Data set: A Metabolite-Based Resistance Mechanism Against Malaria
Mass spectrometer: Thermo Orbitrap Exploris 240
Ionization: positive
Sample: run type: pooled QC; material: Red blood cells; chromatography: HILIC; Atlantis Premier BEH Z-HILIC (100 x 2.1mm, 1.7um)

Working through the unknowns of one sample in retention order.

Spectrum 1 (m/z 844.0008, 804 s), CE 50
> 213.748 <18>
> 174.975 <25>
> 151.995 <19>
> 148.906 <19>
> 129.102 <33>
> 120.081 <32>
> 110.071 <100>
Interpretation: Small ions: 129.102 C6H13N2O+, 110.071 C5H8N3+. Commonly read as 110.071 (histidine immonium), though other structures fit.

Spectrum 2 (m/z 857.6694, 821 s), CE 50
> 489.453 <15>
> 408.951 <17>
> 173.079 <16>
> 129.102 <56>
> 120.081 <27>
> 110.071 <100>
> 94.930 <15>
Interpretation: Small ions: 129.102 C6H13N2O+, 120.081 C8H10N+, 110.071 C5H8N3+. Commonly read as 120.081 (phenylalanine immonium), 110.071 (histidine immonium), though other structures fit. The spectrum may be mixed.

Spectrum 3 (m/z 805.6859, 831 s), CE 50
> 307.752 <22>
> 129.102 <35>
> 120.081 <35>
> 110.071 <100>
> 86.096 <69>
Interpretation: Small ions: 129.102 C6H13N2O+, 120.081 C8H10N+, 110.071 C5H8N3+, 86.096 C5H12N+. Commonly read as 120.081 (phenylalanine immonium), 110.071 (histidine immonium), 86.096 (leucine or isoleucine immonium), though other structures fit. The spectrum may be mixed.

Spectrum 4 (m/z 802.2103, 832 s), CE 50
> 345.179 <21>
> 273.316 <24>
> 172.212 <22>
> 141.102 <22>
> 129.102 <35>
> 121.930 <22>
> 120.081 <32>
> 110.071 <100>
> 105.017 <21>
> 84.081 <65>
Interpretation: Small ions: 141.102 C7H13N2O+, 129.102 C6H13N2O+, 110.071 C5H8N3+, 84.081 C5H10N+. Commonly read as 110.071 (histidine immonium), 84.081 (lysine or pipecolate immonium), though other structures fit. The spectrum may be mixed.

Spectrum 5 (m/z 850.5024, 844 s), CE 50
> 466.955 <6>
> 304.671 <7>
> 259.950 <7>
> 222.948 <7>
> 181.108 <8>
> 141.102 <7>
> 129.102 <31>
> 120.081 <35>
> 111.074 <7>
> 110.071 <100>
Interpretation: Small ions: 141.102 C7H13N2O+, 129.102 C6H13N2O+, 120.081 C8H10N+, 110.071 C5H8N3+. Commonly read as 120.081 (phenylalanine immonium), 110.071 (histidine immonium), though other structures fit. The spectrum may be mixed.

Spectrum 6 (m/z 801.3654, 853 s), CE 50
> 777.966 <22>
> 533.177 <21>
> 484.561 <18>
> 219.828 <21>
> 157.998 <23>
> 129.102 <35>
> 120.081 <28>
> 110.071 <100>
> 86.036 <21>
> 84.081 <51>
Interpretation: Small ions: 129.102 C6H13N2O+, 110.071 C5H8N3+, 84.081 C5H10N+. Commonly read as 110.071 (histidine immonium), 84.081 (lysine or pipecolate immonium), though other structures fit. The spectrum may be mixed.

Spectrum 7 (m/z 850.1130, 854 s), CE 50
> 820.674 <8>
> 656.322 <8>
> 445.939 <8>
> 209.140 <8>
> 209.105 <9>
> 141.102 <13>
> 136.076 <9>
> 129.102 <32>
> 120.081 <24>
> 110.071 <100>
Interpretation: Small ions: 141.102 C7H13N2O+, 136.076 C8H10NO+, 129.102 C6H13N2O+, 120.081 C8H10N+, 110.071 C5H8N3+. Commonly read as 120.081 (phenylalanine immonium), 110.071 (histidine immonium), though other structures fit. The spectrum may be mixed.

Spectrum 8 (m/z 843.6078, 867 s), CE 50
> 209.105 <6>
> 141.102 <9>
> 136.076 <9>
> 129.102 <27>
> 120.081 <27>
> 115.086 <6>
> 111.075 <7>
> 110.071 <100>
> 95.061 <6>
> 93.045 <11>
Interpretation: Small ions: 141.102 C7H13N2O+, 136.076 C8H10NO+, 129.102 C6H13N2O+, 120.081 C8H10N+, 115.086 C5H11N2O+, 110.071 C5H8N3+, 95.061 C5H7N2+, 93.045 C5H5N2+. Commonly read as 120.081 (phenylalanine immonium), 110.071 (histidine immonium), though other structures fit. The spectrum may be mixed.

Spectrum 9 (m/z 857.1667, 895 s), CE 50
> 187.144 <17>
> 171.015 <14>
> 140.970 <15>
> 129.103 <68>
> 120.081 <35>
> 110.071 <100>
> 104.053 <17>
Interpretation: Small ions: 120.081 C8H10N+, 110.071 C5H8N3+. Commonly read as 120.081 (phenylalanine immonium), 110.071 (histidine immonium), though other structures fit. The spectrum may be mixed.

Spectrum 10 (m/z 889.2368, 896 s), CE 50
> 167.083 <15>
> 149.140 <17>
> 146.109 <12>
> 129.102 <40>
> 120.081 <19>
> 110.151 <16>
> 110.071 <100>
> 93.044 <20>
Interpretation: Small ions: 149.140 C5H17N4O+, 129.102 C6H13N2O+, 120.081 C8H10N+, 110.071 C5H8N3+, 93.044 C5H5N2+. Commonly read as 120.081 (phenylalanine immonium), 110.071 (histidine immonium), though other structures fit. The spectrum may be mixed.

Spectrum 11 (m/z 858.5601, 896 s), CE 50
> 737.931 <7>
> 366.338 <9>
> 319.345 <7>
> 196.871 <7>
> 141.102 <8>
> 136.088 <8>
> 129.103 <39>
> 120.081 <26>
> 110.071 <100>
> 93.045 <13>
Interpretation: Small ions: 141.102 C7H13N2O+, 129.103 C6H13N2O+, 120.081 C8H10N+, 110.071 C5H8N3+, 93.045 C5H5N2+. Commonly read as 120.081 (phenylalanine immonium), 110.071 (histidine immonium), though other structures fit. The spectrum may be mixed.

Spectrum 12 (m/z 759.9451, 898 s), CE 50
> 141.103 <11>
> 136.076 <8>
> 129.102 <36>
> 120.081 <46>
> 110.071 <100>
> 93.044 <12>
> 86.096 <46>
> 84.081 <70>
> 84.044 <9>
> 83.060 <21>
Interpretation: Small ions: 136.076 C8H10NO+, 129.102 C6H13N2O+, 120.081 C8H10N+, 110.071 C5H8N3+, 93.044 C5H5N2+, 86.096 C5H12N+, 84.081 C5H10N+, 84.044 C4H6NO+, 83.060 C4H7N2+. Commonly read as 120.081 (phenylalanine immonium), 110.071 (histidine immonium), 86.096 (leucine or isoleucine immonium), though other structures fit. The spectrum may be mixed.

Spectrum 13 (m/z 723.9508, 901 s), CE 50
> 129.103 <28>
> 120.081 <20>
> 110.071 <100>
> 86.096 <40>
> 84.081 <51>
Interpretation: Small ions: 120.081 C8H10N+, 110.071 C5H8N3+, 86.096 C5H12N+, 84.081 C5H10N+. Commonly read as 120.081 (phenylalanine immonium), 110.071 (histidine immonium), 86.096 (leucine or isoleucine immonium), though other structures fit.

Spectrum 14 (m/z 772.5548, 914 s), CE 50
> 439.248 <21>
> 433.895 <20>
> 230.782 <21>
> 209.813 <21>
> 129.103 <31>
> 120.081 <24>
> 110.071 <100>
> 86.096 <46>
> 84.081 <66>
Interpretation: Small ions: 129.103 C6H13N2O+, 120.081 C8H10N+, 110.071 C5H8N3+, 86.096 C5H12N+, 84.081 C5H10N+. Commonly read as 120.081 (phenylalanine immonium), 110.071 (histidine immonium), 86.096 (leucine or isoleucine immonium), though other structures fit.

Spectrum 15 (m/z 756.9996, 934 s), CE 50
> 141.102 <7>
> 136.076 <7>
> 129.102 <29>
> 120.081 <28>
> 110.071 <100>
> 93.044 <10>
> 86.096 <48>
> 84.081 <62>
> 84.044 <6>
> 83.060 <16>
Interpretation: Small ions: 141.102 C7H13N2O+, 136.076 C8H10NO+, 129.102 C6H13N2O+, 120.081 C8H10N+, 110.071 C5H8N3+, 93.044 C5H5N2+, 86.096 C5H12N+, 84.081 C5H10N+, 84.044 C4H6NO+, 83.060 C4H7N2+. Commonly read as 120.081 (phenylalanine immonium), 110.071 (histidine immonium), 86.096 (leucine or isoleucine immonium), though other structures fit. The spectrum may be mixed.
